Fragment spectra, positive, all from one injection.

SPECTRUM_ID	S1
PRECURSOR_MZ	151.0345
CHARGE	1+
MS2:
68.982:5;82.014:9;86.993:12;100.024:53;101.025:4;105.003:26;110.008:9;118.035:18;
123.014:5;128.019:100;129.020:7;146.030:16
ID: Likely magnesium adduct ion: MgC5H7N2O2+. Estimated probability 0.79. Retention time: 15 s.

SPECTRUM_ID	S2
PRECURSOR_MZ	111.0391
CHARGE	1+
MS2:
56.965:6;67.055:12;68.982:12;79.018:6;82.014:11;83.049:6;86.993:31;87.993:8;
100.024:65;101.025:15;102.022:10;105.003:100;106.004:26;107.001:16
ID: Formula: undetermined. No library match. Retention time: 15 s.

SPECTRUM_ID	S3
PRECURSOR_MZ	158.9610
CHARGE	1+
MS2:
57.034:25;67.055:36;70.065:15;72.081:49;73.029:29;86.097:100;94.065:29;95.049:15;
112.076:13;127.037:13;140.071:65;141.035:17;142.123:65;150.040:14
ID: Formula: undetermined. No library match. Retention time: 15 s.

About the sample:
Organism or sample type: Homo sapiens
Acquired on: Q Exactive
Study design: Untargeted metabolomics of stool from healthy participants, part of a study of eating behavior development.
Extract: ethanol-water (9:1)
Method: C18 RP-UHPLC, Q Exactive, positive mode
Clinical group: healthy
Material: stool
Data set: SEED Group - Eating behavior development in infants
Tags: Metabolomics
Accession: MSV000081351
